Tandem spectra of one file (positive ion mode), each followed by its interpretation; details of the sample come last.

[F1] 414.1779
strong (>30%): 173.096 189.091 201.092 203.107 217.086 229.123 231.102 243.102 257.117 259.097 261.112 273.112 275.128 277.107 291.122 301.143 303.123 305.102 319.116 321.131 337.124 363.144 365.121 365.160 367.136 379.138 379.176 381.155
Tentative composition C19H28NO9+. (p = 0.70). RT 388 s.
Peak formulas, by exact mass: 173.096: C12H13O+ | 189.091: C12H13O2+ | 201.092: C13H13O2+ | 203.107: C13H15O2+ | 217.086: C13H13O3+ | 229.123: C15H17O2+ | 231.102: C14H15O3+ | 257.117: C16H17O3+ | 261.112: C15H17O4+ | 273.112: C16H17O4+ | 275.128: C16H19O4+ | 277.107: C15H17O5+ | 291.122: C16H19O5+ | 301.143: C18H21O4+ | 303.123: C17H19O5+ | 305.102: C16H17O6+ | 379.138: C19H23O8+
Structure candidates for C19H24O9 [M+NH4]+, most likely first: CC(=O)OCC12C(C=C(C)C(=O)C1O)OC1C(O)C(OC(C)=O)C2(C)C12CO2 (18%) | other (82%)

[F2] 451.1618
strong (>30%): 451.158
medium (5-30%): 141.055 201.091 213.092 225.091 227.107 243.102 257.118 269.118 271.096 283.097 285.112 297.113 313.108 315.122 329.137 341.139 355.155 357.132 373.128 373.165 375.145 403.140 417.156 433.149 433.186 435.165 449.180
Tentative composition C22H27O10+. (p = 0.81). RT 389 s.
Peak formulas, by exact mass: 141.055: C7H9O3+ | 201.091: C13H13O2+ | 213.092: C14H13O2+ | 225.091: C15H13O2+ | 227.107: C15H15O2+ | 243.102: C15H15O3+ | 257.118: C16H17O3+ | 269.118: C17H17O3+ | 271.096: C16H15O4+ | 283.097: C17H15O4+ | 285.112: C17H17O4+ | 297.113: C18H17O4+ | 313.108: C18H17O5+ | 315.122: C18H19O5+ | 329.137: C19H21O5+ | 341.139: C20H21O5+ | 355.155: C21H23O5+ | 373.128: C20H21O7+ | 373.165: C21H25O6+ | 375.145: C20H23O7+ | 403.140: C21H23O8+ | 433.149: C22H25O9+ | 451.158: C22H27O10+ (precursor)

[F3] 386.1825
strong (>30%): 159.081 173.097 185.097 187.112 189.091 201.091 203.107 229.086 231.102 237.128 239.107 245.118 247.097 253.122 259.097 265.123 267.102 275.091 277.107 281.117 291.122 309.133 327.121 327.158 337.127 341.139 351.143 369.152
Ion C18H28NO8+, likely [M+NH4]+ of C18H24O8; structure open. (p = 0.75). RT 405 s.
Peak formulas, by exact mass: 159.081: C11H11O+ | 173.097: C12H13O+ | 185.097: C13H13O+ | 187.112: C13H15O+ | 189.091: C12H13O2+ | 201.091: C13H13O2+ | 203.107: C13H15O2+ | 237.128: C17H17O+ | 239.107: C16H15O2+ | 245.118: C15H17O3+ | 253.122: C17H17O2+ | 259.097: C15H15O4+ | 267.102: C17H15O3+ | 275.091: C15H15O5+ | 277.107: C15H17O5+ | 291.122: C16H19O5+ | 309.133: C16H21O6+ | 337.127: C17H21O7+ | 351.143: C18H23O7+
Structure candidates for C18H24O8 [M+NH4]+, most likely first: COC1CC(C)(O)C2(O)CCC(C)(C=C3OC(=O)C(COC(C)=O)=C31)O2 (13%) | tetramethyl adamantane-1,3,5,7-tetracarboxylate, COC(=O)C12CC3(C(=O)OC)CC(C(=O)OC)(C1)CC(C(=O)OC)(C2)C3 (3%) | other (84%)

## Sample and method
Listed for the study as a whole: Synechococcus, environmental samples
Instrument: Q Exactive HF-X
Preparation in this study: Solid-phase extracted (PPL) marine DOM samples; LC-MS/MS on Q Exactive HF-X, positive ionisation, MS2 acquisition.
Method: positive mode, MS2, Q Exactive HF-X
Dataset: DOM Interlab-LCMS 2021 - lab 18
Repository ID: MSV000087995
